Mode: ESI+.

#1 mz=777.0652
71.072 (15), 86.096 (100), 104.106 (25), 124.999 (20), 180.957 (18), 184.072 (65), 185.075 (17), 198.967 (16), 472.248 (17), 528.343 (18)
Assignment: Low-mass fragments fit 104.106 C5H14NO+, 86.096 C5H12N+. Often a marker: 104.106 (choline); isomers are possible. RT 14.4 min.

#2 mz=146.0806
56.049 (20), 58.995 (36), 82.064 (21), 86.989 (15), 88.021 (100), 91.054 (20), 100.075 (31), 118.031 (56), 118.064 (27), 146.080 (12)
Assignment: Best ion formula, uncertain: C6H12NO3+. Some main peaks are unassigned, so the spectrum may be mixed. RT 14.4 min.

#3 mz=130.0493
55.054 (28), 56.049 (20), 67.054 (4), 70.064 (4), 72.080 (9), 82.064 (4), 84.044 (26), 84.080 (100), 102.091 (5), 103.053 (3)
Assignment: Ion C5H8NO3+, likely [M+H]+ of C5H7NO3; structure open. Some main peaks are unassigned, so the spectrum may be mixed. RT 14.4 min.

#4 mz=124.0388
59.930 (100), 59.940 (27), 68.049 (19, C4H6N+), 80.049 (30, C5H6N+), 81.052 (37), 96.044 (62, C5H6NO+), 97.047 (9), 109.966 (16), 112.038 (74), 124.038 (72, C6H6NO2+ (precursor))
Assignment: Ion C6H6NO2+, likely [M+H]+ of C6H5NO2; structure open. Confidence 0.72. RT 14.4 min.
Structure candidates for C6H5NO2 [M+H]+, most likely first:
- nicotinic acid, O=C(O)c1cccnc1 (14%)
- 5-hydroxypyridine-2-carbaldehyde, O=Cc1ccc(O)cn1 (11%)
- something else (75%)

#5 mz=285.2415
55.054 (22, C4H7+), 57.033 (33, C3H5O+), 57.069 (100, C4H9+), 67.054 (22, C5H7+), 69.069 (37, C5H9+), 71.085 (55, C5H11+), 81.069 (34, C6H9+), 85.101 (25, C6H13+), 95.085 (42, C7H11+), 109.100 (25, C8H13+)
Assignment: Ion C17H33O3+, likely [M+H-H2O]+ of C17H34O4; structure open. Confidence 0.84. RT 14.4 min.

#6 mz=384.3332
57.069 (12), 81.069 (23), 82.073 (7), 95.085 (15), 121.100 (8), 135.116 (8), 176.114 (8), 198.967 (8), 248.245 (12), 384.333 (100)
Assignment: Low-mass fragments fit 135.116 C10H15+, 121.100 C9H13+, 95.085 C7H11+, 81.069 C6H9+, 57.069 C4H9+. RT 14.4 min.

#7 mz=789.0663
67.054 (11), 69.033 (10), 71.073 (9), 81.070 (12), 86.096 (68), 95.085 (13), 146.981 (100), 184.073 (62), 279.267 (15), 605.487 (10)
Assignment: Low-mass fragments fit 95.085 C7H11+, 86.096 C5H12N+, 81.070 C6H9+, 69.033 C4H5O+, 67.054 C5H7+. RT 14.4 min.

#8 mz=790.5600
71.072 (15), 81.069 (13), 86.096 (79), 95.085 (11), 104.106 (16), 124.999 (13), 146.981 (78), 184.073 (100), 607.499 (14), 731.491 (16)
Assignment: Low-mass fragments fit 104.106 C5H14NO+, 95.085 C7H11+, 86.096 C5H12N+, 81.069 C6H9+. Often a marker: 104.106 (choline); isomers are possible. RT 14.4 min.

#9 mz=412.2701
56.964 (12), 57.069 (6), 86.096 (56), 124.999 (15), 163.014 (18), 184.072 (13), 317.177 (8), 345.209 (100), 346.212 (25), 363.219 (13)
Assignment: Low-mass fragments fit 86.096 C5H12N+, 57.069 C4H9+. RT 14.4 min.

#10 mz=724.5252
67.054 (54, C5H7+), 81.069 (51, C6H9+), 91.054 (58, C7H7+), 93.069 (48, C7H9+), 95.085 (45, C7H11+), 119.085 (42, C9H11+), 266.283 (46, C18H36N+), 361.273 (76), 362.276 (100), 364.260 (44, C25H34NO+)
Assignment: The ion is C41H75NO7P+. Confidence 0.99. RT 14.4 min.

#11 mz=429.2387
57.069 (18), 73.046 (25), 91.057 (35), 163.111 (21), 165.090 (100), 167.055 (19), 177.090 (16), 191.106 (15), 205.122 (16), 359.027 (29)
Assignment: Reads as siloxane background ion. This scan alone may not settle the call. Confidence 0.93. RT 14.5 min.

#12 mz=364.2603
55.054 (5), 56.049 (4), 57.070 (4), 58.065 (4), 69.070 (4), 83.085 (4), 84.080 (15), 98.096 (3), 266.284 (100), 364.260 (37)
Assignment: The ion is C18H39NO4P+. RT 14.5 min.

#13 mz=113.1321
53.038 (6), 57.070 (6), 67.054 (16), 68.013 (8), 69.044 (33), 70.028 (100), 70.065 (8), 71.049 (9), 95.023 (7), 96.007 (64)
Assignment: Low-mass fragments fit 57.070 C4H9+. RT 14.5 min.

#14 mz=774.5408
60.080 (3), 86.096 (12, C5H12N+), 124.999 (8, C2H6O4P+), 184.073 (100, C5H15NO4P+), 185.076 (13), 385.274 (5)
Assignment: The ion is C45H77NO7P+. This scan alone may not settle the call. Confidence 0.96. RT 14.6 min.

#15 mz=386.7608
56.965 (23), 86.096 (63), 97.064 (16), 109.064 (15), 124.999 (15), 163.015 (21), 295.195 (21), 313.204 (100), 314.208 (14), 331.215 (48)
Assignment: Low-mass fragments fit 109.064 C7H9O+, 97.064 C6H9O+, 86.096 C5H12N+. RT 14.6 min.

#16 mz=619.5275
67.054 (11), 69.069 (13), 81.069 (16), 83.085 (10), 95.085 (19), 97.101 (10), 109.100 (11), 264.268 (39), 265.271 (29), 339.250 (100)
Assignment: Best ion formula, uncertain: C39H71O5+. This scan alone may not settle the call. Some main peaks are unassigned, so the spectrum may be mixed. RT 14.6 min.

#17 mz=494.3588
84.080 (8, C5H10N+), 86.096 (10, C5H12N+), 98.983 (4), 104.106 (9, C5H14NO+), 105.033 (7, C7H5O+), 322.346 (100, C22H44N+), 340.356 (34, C22H46NO+), 476.348 (9, C25H51NO5P+), 480.292 (13), 494.356 (10, C25H53NO6P+ (precursor))
Assignment: Likely the lipid LPE O-20:1 (C25H52NO6P, [M+H]+). Confidence 0.86. RT 14.6 min.

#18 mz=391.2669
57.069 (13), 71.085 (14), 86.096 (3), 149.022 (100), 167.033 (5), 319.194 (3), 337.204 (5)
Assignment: Low-mass fragments fit 71.085 C5H11+, 57.069 C4H9+. RT 14.6 min.

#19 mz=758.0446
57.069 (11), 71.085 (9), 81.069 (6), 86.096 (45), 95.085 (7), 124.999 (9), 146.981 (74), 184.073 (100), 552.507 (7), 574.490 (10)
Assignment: Low-mass fragments fit 95.085 C7H11+, 86.096 C5H12N+, 81.069 C6H9+, 71.085 C5H11+, 57.069 C4H9+. RT 14.6 min.

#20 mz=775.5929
67.054 (6, C5H7+), 79.054 (4, C6H7+), 86.096 (15, C5H12N+), 93.069 (4, C7H9+), 124.999 (9, C2H6O4P+), 184.073 (100, C5H15NO4P+), 185.076 (30), 186.077 (19), 385.274 (7), 386.277 (9)
Assignment: Best ion formula, uncertain: C42H84N2O8P+. Another ion of the same compound would help confirm this. Confidence 0.77. RT 14.7 min.

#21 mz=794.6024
57.070 (8, C4H9+), 67.054 (8, C5H7+), 81.069 (10, C6H9+), 86.096 (45, C5H12N+), 95.085 (10, C7H11+), 146.981 (100), 184.073 (43, C5H15NO4P+), 589.518 (9), 611.499 (28, C40H67O4+), 735.491 (6)
Assignment: The ion is C46H85NO7P+. This scan alone may not settle the call. Confidence 0.95. RT 14.7 min.

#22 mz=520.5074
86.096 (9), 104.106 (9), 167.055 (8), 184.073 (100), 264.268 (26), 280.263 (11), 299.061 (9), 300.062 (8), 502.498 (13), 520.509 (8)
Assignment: Low-mass fragments fit 167.055 C6H7N4O2+, 104.106 C5H14NO+, 86.096 C5H12N+. RT 14.7 min.

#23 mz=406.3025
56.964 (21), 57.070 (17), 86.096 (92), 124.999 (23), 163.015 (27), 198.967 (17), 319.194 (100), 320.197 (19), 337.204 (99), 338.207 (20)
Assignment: Low-mass fragments fit 86.096 C5H12N+, 57.070 C4H9+. RT 14.7 min.

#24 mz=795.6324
57.070 (8, C4H9+), 67.054 (8, C5H7+), 81.069 (10, C6H9+), 86.096 (55, C5H12N+), 95.085 (9, C7H11+), 146.981 (100, C2H5NaO4P+), 184.073 (47), 185.076 (7), 590.521 (8), 612.502 (16)
Assignment: Best ion formula, uncertain: C44H89N2NaO6P+. Confidence 0.68. RT 14.7 min.

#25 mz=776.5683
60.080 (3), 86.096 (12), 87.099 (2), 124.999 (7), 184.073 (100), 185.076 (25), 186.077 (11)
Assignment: The ion is C42H81NO9P+. The selected precursor is its M+2 isotope peak. Confidence 0.93. RT 14.8 min.

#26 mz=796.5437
67.054 (8, C5H7+), 71.072 (10), 81.069 (10, C6H9+), 86.096 (73, C5H12N+), 87.099 (9), 146.981 (73, C2H5NaO4P+), 184.073 (41), 613.478 (16), 614.481 (100), 738.473 (26)
Assignment: Best ion formula, uncertain: C42H80NNaO9P+. Confidence 0.83. RT 14.8 min.

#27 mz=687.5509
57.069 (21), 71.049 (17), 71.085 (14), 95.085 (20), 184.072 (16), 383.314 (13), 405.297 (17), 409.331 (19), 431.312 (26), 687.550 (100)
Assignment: Low-mass fragments fit 95.085 C7H11+, 71.085 C5H11+, 71.049 C4H7O+, 57.069 C4H9+. RT 14.9 min.

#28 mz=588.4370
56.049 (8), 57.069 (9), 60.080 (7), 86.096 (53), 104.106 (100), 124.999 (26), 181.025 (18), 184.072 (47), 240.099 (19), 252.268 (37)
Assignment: Formula candidates: C32H63NO6P+ (score 0.85, explains 100%). The first would be C32H62NO6P as [M+H]+. If C32H63NO6P+: assigned ions: 252.268 C17H34N+, 240.099 C8H19NO5P+, 184.072 C5H15NO4P+, 181.025 C5H10O5P+, 124.999 C2H6O4P+, 104.106 C5H14NO+, 86.096 C5H12N+, 60.080 C3H10N+, 57.069 C4H9+, 56.049 C3H6N+. RT 14.9 min.

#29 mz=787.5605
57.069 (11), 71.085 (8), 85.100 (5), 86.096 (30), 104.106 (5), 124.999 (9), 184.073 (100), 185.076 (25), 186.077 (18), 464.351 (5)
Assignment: Low-mass fragments fit 104.106 C5H14NO+, 86.096 C5H12N+, 85.100 C6H13+, 71.085 C5H11+, 57.069 C4H9+. RT 14.9 min.

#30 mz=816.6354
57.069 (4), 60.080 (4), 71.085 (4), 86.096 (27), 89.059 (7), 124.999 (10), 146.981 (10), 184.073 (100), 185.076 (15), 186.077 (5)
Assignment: Low-mass fragments fit 89.059 C4H9O2+, 86.096 C5H12N+. RT 14.9 min.

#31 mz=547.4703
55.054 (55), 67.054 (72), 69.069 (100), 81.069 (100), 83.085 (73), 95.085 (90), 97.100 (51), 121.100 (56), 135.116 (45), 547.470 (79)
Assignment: Low-mass fragments fit 135.116 C10H15+, 121.100 C9H13+, 97.100 C7H13+, 95.085 C7H11+, 83.085 C6H11+, 81.069 C6H9+, 69.069 C5H9+, 67.054 C5H7+, 55.054 C4H7+. RT 14.9 min.

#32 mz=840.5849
55.054 (11, C4H7+), 69.069 (16, C5H9+), 83.085 (14, C6H11+), 86.096 (45, C5H12N+), 97.101 (10, C7H13+), 124.999 (9), 146.981 (30, C2H5NaO4P+), 184.073 (100), 657.521 (12, C45H69O3+), 781.515 (7)
Assignment: Best ion formula, uncertain: C48H84NNaO7P+. Confidence 0.71. RT 14.9 min.

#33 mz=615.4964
67.054 (67, C5H7+), 69.069 (51, C5H9+), 81.069 (66, C6H9+), 95.085 (78, C7H11+), 109.100 (51, C8H13+), 121.100 (41, C9H13+), 199.020 (57), 264.268 (70), 265.271 (49), 615.493 (100, C39H67O5+ (precursor))
Assignment: Best ion formula, uncertain: C39H67O5+. This spectrum alone may not be enough to confirm it. Confidence 0.71. RT 14.9 min.

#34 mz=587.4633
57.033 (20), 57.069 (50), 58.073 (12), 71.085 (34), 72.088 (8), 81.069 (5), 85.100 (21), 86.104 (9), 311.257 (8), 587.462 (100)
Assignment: Low-mass fragments fit 85.100 C6H13+, 81.069 C6H9+, 71.085 C5H11+, 57.069 C4H9+, 57.033 C3H5O+. Formula candidates: C37H63O5+ (score 0.25, explains 64%). RT 14.9 min.

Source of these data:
Organism: Homo sapiens
Instrument: Orbitrap Fusion Lumos
Method: C18 HSS T3, positive mode
Group: suite 3 material C
Extract: cold ethanol protein precipitation
Material: plasma (NIST RM 8231 suite)
Study: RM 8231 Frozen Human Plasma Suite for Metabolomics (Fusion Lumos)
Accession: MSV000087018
